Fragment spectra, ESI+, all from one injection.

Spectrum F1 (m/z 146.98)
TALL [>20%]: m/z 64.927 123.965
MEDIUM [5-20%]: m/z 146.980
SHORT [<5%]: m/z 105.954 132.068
Likely inorganic or metal-containing ion. Estimated probability 0.80. RT = 608 s

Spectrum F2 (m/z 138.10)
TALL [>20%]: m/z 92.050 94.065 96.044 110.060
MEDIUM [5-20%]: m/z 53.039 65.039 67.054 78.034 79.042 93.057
Formula: undetermined. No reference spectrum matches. RT = 608 s

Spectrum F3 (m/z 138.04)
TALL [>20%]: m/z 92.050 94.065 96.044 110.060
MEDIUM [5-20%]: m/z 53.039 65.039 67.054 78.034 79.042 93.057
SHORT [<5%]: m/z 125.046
Formula: undetermined. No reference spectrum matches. RT = 608 s

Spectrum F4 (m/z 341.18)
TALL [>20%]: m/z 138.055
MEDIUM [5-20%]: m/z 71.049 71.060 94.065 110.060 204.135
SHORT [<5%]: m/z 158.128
Low-mass fragments fit 138.055 C7H8NO2+, 110.060 C6H8NO+, 94.065 C6H8N+. Formula: undetermined. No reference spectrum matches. RT = 609 s

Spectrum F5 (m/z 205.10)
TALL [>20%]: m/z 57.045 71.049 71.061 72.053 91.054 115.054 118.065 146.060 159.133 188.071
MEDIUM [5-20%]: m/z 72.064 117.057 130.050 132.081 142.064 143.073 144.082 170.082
Low-mass fragments fit 115.054 C9H7+, 71.061 C3H7N2+, 71.049 C4H7O+. Formula: undetermined. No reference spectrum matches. RT = 609 s

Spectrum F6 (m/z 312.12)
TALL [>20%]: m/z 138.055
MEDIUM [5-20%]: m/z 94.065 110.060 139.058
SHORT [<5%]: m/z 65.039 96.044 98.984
Low-mass fragments fit 138.055 C7H8NO2+, 110.060 C6H8NO+, 94.065 C6H8N+. Formula: undetermined. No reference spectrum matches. RT = 609 s

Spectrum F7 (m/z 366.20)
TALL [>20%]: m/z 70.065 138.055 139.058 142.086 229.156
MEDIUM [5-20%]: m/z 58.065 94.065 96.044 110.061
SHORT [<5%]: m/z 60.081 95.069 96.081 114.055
Low-mass fragments fit 142.086 C7H12NO2+, 138.055 C7H8NO2+, 70.065 C4H8N+. Commonly read as 70.065 (proline immonium), though other structures fit. Formula: undetermined. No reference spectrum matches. RT = 610 s

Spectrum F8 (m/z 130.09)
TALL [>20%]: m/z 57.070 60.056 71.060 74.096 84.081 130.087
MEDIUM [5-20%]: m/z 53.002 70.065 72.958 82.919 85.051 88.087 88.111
Formula: undetermined. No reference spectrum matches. RT = 610 s

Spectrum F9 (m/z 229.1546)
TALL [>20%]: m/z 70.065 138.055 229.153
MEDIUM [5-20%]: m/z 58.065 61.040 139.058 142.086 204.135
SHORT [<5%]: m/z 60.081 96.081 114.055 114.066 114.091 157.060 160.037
Low-mass fragments fit 142.086 C7H12NO2+, 70.065 C4H8N+, 58.065 C3H8N+. Commonly read as 70.065 (proline immonium), though other structures fit. Formula: undetermined. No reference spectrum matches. RT = 611 s

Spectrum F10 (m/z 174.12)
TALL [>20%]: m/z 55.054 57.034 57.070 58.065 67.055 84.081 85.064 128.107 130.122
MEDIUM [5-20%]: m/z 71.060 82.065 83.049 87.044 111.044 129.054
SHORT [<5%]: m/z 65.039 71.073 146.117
Formula: undetermined. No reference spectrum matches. RT = 611 s

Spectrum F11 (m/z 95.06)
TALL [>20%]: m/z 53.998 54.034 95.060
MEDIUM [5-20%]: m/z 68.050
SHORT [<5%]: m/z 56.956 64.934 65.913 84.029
Low-mass fragments fit 68.050 C4H6N+, 54.034 C3H4N+. Formula: undetermined. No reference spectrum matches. RT = 611 s

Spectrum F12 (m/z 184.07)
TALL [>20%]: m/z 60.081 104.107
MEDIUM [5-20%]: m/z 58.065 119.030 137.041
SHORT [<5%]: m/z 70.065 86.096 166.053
Low-mass fragments fit 60.081 C3H10N+, 58.065 C3H8N+. Formula: undetermined. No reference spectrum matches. RT = 612 s

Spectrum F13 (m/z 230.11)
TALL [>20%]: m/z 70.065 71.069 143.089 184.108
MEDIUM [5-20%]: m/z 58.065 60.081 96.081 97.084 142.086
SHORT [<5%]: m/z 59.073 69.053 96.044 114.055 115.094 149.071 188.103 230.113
Low-mass fragments fit 70.065 C4H8N+, 60.081 C3H10N+, 58.065 C3H8N+. Commonly read as 70.065 (proline immonium), though other structures fit. Formula: undetermined. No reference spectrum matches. RT = 612 s

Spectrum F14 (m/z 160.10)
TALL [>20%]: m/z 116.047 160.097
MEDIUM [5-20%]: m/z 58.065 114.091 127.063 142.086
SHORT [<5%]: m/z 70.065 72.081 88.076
Formula: undetermined. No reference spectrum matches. RT = 612 s

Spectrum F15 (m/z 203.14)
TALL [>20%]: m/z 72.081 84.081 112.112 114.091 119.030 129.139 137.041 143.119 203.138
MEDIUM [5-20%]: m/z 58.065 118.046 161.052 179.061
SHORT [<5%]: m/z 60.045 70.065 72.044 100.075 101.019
Low-mass fragments fit 129.139 C7H17N2+, 112.112 C7H14N+, 84.081 C5H10N+. Commonly read as 84.081 (lysine or pipecolate immonium), though other structures fit. Formula: undetermined. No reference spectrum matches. RT = 612 s

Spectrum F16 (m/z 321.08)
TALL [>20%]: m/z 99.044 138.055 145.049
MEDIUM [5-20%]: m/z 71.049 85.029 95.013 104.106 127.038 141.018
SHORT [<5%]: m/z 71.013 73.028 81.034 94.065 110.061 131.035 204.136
Low-mass fragments fit 127.038 C6H7O3+, 99.044 C5H7O2+, 85.029 C4H5O2+. Formula: undetermined. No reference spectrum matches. RT = 613 s

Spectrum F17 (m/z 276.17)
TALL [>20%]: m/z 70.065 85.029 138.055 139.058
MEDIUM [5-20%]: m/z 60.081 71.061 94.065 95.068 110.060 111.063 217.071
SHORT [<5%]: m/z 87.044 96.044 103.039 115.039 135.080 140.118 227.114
Low-mass fragments fit 138.055 C7H8NO2+, 85.029 C4H5O2+, 70.065 C4H8N+. Commonly read as 85.029 (the acylcarnitine marker), 70.065 (proline immonium), though other structures fit. Formula: undetermined. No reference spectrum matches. RT = 613 s

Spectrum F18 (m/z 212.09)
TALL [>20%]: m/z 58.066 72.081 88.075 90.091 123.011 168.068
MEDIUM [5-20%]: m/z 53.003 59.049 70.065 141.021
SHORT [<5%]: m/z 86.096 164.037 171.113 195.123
Low-mass fragments fit 90.091 C4H12NO+, 72.081 C4H10N+, 58.066 C3H8N+. Formula: undetermined. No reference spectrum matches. RT = 614 s

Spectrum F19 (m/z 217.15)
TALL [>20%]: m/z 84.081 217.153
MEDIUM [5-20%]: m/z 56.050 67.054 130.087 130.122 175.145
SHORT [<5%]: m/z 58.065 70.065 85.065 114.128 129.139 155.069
Low-mass fragments fit 84.081 C5H10N+, 56.050 C3H6N+. Commonly read as 84.081 (lysine or pipecolate immonium), though other structures fit. Formula: undetermined. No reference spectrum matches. RT = 614 s

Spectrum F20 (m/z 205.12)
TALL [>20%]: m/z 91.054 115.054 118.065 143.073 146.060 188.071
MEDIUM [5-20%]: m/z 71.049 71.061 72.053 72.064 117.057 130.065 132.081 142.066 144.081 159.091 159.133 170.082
Low-mass fragments fit 132.081 C9H10N+, 71.061 C3H7N2+, 71.049 C4H7O+. Formula: undetermined. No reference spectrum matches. RT = 615 s

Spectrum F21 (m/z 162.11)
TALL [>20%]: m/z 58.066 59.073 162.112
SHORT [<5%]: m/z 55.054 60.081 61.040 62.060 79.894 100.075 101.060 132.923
Formula: undetermined. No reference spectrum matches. RT = 616 s

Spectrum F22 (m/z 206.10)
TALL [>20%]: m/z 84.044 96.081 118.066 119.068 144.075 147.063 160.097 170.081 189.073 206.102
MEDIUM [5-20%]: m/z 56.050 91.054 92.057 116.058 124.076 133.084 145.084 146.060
Tentative composition C11H13N2O2+. What was isolated is the M+1 isotope of that ion. RT = 616 s

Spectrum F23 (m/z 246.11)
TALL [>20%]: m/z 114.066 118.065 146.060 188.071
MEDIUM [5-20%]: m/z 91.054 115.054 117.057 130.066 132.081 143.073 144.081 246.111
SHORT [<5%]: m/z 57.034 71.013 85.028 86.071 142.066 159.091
Low-mass fragments fit 132.081 C9H10N+, 118.065 C8H8N+, 91.054 C7H7+. Formula: undetermined. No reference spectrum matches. RT = 616 s

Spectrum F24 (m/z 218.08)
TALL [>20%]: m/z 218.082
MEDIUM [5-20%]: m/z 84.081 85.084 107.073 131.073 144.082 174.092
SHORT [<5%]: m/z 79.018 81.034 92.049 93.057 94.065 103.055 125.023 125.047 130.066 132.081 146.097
Low-mass fragments fit 103.055 C8H7+, 92.049 C6H6N+, 84.081 C5H10N+. Commonly read as 84.081 (lysine or pipecolate immonium), though other structures fit. Formula: undetermined. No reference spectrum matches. RT = 617 s

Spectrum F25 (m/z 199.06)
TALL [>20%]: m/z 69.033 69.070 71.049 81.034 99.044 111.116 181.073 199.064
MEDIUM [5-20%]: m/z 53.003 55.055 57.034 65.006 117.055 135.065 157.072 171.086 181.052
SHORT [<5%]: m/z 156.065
Low-mass fragments fit 99.044 C5H7O2+, 69.070 C5H9+, 69.033 C4H5O+. Formula: undetermined. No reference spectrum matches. RT = 618 s

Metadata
Sample origin: Homo sapiens
MS platform: Q Exactive
Preparation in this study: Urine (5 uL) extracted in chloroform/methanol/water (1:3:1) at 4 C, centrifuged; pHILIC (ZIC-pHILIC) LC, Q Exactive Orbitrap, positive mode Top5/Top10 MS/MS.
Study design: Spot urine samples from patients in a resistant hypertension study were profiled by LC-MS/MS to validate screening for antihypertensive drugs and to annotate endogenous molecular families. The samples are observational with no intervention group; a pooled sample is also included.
Sample: method: pHILIC, Q Exactive, positive mode MS/MS; extract: chloroform/methanol/water (1:3:1); smoking: ExSmoker; material: urine; clinical group: resistant hypertension patients
Dataset: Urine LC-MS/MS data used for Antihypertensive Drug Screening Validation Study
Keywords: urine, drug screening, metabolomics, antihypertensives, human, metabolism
